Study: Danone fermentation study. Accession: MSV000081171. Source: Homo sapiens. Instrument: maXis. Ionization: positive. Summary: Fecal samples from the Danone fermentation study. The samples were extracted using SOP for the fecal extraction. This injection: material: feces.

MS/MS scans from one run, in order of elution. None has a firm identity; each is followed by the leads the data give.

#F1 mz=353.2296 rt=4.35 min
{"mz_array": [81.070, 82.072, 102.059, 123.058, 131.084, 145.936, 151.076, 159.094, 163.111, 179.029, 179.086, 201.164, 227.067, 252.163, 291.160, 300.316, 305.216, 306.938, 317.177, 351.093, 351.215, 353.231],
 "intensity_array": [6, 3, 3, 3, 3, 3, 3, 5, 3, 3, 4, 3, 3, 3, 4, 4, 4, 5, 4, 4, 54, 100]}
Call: Best ion formula, uncertain: C18H34NaO5+.

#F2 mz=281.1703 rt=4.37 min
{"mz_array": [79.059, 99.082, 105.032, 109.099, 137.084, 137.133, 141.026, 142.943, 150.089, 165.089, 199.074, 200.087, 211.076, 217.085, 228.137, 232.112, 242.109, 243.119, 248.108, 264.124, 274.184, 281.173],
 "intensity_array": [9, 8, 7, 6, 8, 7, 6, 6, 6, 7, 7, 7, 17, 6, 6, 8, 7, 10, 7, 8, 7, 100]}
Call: Best ion formula, uncertain: C14H26NaO4+. A better scan would help confirm this.

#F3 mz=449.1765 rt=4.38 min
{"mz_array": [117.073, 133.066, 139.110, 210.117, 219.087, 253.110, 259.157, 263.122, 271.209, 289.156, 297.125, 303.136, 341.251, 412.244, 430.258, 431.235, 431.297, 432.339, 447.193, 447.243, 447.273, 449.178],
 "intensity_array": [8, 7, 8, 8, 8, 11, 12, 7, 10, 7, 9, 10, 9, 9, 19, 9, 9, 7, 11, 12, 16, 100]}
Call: Best ion formula, uncertain: C21H30NaO9+. A better scan would help confirm this.

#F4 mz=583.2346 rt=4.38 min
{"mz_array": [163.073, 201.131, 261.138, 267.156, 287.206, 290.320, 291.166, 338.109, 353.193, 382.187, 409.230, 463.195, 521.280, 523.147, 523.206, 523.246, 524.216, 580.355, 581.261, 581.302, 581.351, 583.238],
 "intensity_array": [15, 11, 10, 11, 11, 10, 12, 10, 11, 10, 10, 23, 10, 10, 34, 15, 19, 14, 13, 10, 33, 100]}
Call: Best ion formula, uncertain: C26H40NaO13+. A better scan would help confirm this.

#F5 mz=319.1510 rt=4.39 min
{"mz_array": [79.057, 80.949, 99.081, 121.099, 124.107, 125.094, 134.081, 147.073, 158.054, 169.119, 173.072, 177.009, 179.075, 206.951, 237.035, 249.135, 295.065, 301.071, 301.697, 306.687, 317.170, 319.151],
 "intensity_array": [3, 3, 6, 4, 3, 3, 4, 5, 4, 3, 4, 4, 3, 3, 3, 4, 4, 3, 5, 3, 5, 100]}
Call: Best ion formula, uncertain: C16H24NaO5+.

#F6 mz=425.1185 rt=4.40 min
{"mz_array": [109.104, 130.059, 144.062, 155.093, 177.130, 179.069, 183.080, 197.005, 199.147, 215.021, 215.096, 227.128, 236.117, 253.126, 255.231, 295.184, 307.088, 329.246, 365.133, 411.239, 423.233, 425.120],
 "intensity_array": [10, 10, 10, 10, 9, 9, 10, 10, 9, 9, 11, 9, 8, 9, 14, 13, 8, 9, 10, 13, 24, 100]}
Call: Best ion formula, uncertain: C21H22NaO8+. A better scan would help confirm this.

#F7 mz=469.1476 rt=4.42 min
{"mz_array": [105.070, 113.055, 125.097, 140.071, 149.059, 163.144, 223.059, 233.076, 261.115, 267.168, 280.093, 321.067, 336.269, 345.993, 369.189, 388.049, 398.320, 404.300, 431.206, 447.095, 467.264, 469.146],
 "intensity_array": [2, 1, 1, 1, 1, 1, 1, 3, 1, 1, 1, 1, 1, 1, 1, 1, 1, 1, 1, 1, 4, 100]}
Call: Ion formula C23H26NaO9+; adduct and structure open. A better scan would help confirm this.

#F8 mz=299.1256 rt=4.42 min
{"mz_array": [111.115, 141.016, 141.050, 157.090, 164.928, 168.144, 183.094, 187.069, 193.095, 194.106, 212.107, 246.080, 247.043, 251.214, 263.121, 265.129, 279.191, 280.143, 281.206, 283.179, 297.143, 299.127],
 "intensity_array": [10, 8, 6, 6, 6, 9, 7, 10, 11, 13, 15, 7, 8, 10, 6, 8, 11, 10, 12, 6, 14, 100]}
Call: Best ion formula, uncertain: C16H20NaO4+. Another ion of the same compound would help confirm this.

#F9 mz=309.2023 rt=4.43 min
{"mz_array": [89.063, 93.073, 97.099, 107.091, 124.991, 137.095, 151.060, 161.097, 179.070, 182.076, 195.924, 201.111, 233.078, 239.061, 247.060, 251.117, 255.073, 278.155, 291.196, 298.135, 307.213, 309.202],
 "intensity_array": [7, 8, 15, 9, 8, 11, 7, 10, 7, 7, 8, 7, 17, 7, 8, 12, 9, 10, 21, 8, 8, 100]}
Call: Formula: undetermined. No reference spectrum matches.

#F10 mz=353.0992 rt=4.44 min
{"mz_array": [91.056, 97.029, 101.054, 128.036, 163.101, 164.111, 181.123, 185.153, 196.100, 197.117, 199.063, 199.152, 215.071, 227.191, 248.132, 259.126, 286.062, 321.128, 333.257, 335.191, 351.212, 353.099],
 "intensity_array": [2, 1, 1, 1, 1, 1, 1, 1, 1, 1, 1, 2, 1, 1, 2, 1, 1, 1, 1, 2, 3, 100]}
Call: Best ion formula, uncertain: C18H18NaO6+. A better scan would help confirm this.

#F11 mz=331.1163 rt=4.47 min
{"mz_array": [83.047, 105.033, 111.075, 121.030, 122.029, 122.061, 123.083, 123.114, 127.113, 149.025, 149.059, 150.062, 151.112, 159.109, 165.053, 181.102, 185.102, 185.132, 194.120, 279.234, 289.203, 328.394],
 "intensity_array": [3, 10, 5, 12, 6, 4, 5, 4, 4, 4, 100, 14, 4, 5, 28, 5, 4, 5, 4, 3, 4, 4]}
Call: Best ion formula, uncertain: C18H19O6+.
Peak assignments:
- m/z 185.132 C14H17+
- m/z 181.102 C14H13+
- m/z 149.059 C9H9O2+
- m/z 105.033 C7H5O+

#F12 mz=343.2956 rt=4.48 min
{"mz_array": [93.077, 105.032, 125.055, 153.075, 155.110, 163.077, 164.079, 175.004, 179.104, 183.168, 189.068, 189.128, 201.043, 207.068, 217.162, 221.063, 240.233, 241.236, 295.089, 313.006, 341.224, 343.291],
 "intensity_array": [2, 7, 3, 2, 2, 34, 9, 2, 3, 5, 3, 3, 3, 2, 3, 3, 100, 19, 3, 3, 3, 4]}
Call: Best ion formula, uncertain: C19H39N2O3+. A better scan would help confirm this.
Peak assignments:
- m/z 343.291 C19H39N2O3+ (precursor)
- m/z 240.233 C15H30NO+

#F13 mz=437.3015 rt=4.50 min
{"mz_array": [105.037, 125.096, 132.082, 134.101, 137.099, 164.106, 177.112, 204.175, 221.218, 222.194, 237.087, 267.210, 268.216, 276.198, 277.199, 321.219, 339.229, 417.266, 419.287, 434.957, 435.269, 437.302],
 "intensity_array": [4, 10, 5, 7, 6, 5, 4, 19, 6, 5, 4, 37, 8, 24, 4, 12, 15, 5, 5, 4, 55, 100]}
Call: By mass alone: 125.096 C8H13O+. Formula: undetermined. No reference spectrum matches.

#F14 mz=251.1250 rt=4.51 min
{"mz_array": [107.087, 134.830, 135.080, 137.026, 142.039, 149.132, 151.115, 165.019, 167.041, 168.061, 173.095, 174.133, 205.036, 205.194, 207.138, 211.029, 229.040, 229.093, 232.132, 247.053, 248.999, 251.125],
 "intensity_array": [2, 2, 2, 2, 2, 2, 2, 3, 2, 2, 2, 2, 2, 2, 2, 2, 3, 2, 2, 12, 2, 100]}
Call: Ion formula C12H20NaO4+; adduct and structure open. Another ion of the same compound would help confirm this.

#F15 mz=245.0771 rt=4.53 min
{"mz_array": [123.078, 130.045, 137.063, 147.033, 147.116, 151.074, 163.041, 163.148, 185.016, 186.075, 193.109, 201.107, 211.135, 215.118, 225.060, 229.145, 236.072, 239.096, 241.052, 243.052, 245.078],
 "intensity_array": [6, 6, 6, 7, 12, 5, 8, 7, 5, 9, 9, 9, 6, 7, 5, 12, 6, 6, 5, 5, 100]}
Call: Best ion formula, uncertain: C12H14NaO4+. A better scan would help confirm this.

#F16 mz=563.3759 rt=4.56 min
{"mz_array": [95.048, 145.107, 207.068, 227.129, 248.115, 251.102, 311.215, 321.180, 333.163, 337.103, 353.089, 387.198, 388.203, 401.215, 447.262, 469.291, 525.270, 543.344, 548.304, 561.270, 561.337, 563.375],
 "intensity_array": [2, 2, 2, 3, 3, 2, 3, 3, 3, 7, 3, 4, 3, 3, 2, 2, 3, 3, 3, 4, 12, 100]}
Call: Best ion formula, uncertain: C27H56NaO10+. Another ion of the same compound would help confirm this.

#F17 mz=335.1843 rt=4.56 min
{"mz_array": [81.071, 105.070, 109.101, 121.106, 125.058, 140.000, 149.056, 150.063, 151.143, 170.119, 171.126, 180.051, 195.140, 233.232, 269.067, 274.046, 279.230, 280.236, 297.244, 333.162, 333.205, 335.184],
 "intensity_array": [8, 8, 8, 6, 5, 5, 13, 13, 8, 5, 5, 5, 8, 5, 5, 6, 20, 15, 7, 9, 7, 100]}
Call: Best ion formula, uncertain: C17H28NaO5+. Another ion of the same compound would help confirm this.

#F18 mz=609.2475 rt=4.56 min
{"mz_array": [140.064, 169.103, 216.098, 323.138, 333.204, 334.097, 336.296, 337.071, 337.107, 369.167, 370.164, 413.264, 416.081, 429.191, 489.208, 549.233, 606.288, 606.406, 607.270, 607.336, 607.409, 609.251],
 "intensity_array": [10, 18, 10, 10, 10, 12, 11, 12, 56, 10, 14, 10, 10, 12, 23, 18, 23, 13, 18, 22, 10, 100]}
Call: Best ion formula, uncertain: C28H42NaO13+. A better scan would help confirm this.

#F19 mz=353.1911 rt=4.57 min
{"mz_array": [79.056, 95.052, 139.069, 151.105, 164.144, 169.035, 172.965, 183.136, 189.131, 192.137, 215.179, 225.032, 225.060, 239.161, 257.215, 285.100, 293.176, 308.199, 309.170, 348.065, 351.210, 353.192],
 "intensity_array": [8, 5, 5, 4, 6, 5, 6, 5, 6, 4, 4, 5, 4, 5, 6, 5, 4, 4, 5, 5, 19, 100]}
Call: Best ion formula, uncertain: C17H30NaO6+. Another ion of the same compound would help confirm this.

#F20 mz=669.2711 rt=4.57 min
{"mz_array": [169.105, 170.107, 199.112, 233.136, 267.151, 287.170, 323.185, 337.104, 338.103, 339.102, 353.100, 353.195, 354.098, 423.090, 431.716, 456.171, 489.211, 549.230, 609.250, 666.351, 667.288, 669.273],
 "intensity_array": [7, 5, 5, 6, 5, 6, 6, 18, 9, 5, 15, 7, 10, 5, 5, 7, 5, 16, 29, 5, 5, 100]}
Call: Best ion formula, uncertain: C30H46NaO15+. A better scan would help confirm this.
Peak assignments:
- m/z 669.273 C30H46NaO15+ (precursor)
- m/z 609.250 C28H42NaO13+ (C2H4O2 lost)
- m/z 489.211 C24H34NaO9+
- m/z 423.090 C17H20NaO11+
- m/z 339.102 C23H15O3+
- m/z 323.185 C18H27O5+
- m/z 199.112 C14H15O+

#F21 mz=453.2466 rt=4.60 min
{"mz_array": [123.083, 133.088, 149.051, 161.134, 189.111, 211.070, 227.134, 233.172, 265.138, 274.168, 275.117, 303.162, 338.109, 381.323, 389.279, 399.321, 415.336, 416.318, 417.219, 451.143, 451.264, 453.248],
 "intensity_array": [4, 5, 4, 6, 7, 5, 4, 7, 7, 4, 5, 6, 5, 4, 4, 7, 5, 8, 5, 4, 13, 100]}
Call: Formula: undetermined. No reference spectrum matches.

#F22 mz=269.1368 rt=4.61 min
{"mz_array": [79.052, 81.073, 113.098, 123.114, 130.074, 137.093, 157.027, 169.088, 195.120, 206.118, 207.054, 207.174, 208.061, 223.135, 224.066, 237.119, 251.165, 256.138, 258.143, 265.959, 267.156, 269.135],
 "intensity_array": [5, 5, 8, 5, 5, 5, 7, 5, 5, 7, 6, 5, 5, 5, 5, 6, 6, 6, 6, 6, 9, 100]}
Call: Best ion formula, uncertain: C12H22NaO5+. Another ion of the same compound would help confirm this.
